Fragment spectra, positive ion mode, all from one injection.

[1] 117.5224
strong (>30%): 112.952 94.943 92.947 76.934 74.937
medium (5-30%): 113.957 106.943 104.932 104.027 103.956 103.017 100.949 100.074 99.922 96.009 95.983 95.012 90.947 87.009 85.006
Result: Unassigned. RT = 10.1 min

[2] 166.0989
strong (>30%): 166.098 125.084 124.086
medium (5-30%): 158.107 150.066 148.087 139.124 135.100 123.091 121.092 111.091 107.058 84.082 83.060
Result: C8H12N3O+; most likely C8H11N3O as [M+H]+. No structure assigned. RT = 9.9 min.
Chance of each structure for C8H11N3O [M+H]+: N-(2,5-dimethylpyrimidin-4-yl)acetamide, CC(=O)Nc1nc(C)ncc1C (in silico), p=9%; CC(=O)Nc1cnc(C)nc1C (in silico), p=4%; CC(=O)Nc1nc(C)cnc1C (in silico), p=4%; not listed, p=83%
Peak formulas, by exact mass: m/z 83.060 C4H7N2+; m/z 84.082 C5H10N+; m/z 111.091 C6H11N2+; m/z 123.091 C7H11N2+; m/z 124.086 C6H10N3+; m/z 148.087 C8H10N3+; m/z 150.066 C7H8N3O+; m/z 166.098 C8H12N3O+ (precursor)

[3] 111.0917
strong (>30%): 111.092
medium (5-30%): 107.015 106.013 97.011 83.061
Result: Best ion formula, uncertain: C6H11N2+. RT = 9.9 min

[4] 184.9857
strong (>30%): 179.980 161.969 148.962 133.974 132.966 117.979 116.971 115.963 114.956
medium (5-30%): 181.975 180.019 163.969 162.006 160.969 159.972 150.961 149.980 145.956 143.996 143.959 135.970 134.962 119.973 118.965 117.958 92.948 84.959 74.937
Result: Likely inorganic or metal-containing ion. RT = 10.1 min

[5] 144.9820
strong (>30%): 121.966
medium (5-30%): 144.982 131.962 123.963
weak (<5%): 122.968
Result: Likely inorganic or metal-containing ion. RT = 10.0 min

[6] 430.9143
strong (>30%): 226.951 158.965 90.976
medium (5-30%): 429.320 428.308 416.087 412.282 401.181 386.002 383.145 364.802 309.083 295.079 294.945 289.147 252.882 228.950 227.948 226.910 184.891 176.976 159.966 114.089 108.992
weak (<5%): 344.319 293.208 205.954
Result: Likely inorganic or metal-containing ion. RT = 10.0 min

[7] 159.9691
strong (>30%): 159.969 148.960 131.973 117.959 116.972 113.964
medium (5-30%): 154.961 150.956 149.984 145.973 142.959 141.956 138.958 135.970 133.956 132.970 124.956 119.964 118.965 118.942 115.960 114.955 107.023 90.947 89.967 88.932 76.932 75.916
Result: Likely inorganic or metal-containing ion. This scan alone may not settle the call. RT = 10.1 min

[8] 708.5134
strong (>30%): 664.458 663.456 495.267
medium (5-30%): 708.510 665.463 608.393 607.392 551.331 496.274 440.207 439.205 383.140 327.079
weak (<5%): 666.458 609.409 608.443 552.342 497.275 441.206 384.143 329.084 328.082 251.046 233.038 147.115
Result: Tentative formulas, best first: C37H75NO9P+ (score 0.13, explains 98%). Mass differences fit C2H7N to 663.456. RT = 9.9 min

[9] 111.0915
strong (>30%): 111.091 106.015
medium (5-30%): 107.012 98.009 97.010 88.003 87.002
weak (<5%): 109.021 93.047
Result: Best ion formula, uncertain: C6H11N2+. RT = 9.8 min

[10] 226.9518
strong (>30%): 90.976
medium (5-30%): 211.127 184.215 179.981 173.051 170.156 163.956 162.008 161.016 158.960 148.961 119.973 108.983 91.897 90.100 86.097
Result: Probably not a sample metabolite as such: salt cluster ion, C3HO4F3Na3+. This scan alone may not settle the call. RT = 9.9 min

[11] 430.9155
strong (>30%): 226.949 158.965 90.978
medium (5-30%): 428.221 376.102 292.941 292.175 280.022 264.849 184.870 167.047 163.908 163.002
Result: Likely inorganic or metal-containing ion. RT = 10.0 min

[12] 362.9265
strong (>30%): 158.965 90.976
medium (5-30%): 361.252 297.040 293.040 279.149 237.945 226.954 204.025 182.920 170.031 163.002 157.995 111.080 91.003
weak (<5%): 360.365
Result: Likely inorganic or metal-containing ion. RT = 10.0 min

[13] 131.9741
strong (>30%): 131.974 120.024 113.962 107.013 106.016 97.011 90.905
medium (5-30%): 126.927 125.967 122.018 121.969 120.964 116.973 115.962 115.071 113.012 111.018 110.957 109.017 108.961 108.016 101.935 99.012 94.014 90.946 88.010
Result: Probably not a sample metabolite as such: iron adduct ion, FeC2H6NO2+. This scan alone may not settle the call. RT = 10.1 min

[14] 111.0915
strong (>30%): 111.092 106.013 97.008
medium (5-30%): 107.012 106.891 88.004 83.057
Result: Best ion formula, uncertain: C6H11N2+. RT = 9.9 min

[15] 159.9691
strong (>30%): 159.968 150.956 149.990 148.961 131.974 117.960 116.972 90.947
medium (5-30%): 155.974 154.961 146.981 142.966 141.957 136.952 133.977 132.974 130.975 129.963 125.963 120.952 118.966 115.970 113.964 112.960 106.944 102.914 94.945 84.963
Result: Likely inorganic or metal-containing ion. This scan alone may not settle the call. RT = 10.1 min

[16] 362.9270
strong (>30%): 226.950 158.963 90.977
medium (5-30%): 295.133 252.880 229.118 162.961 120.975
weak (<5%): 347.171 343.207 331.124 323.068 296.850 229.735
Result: Likely inorganic or metal-containing ion. RT = 10.0 min

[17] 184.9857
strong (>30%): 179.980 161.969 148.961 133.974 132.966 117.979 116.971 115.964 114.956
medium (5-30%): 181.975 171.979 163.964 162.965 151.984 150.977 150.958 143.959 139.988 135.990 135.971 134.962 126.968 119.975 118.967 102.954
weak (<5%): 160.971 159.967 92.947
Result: Likely inorganic or metal-containing ion. RT = 10.0 min

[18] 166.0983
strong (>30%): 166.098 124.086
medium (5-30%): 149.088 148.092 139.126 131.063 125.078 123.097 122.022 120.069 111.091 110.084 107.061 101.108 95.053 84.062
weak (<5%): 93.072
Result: C8H12N3O+; most likely C8H11N3O as [M+H]+. No structure assigned. This scan alone may not settle the call. RT = 9.9 min.
Chance of each structure for C8H11N3O [M+H]+: N-(2,5-dimethylpyrimidin-4-yl)acetamide, CC(=O)Nc1nc(C)ncc1C (in silico), p=8%; CC(=O)Nc1cnc(C)nc1C (in silico), p=4%; CC(=O)Nc1nc(C)cnc1C (in silico), p=3%; not listed, p=85%
Peak formulas, by exact mass: m/z 107.061 C6H7N2+; m/z 111.091 C6H11N2+; m/z 124.086 C6H10N3+; m/z 166.098 C8H12N3O+ (precursor)

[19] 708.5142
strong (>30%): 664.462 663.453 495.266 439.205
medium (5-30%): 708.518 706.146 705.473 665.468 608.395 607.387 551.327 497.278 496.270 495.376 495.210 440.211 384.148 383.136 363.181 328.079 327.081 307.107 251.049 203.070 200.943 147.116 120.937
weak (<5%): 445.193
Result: Tentative formulas, best first: C37H75NO9P+ (score 0.14, explains 88%). Mass differences fit C2H7N to 663.453. RT = 9.9 min

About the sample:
Acquired on: maXis 4G
Run type: blank
Title: AMG Bloom Attack
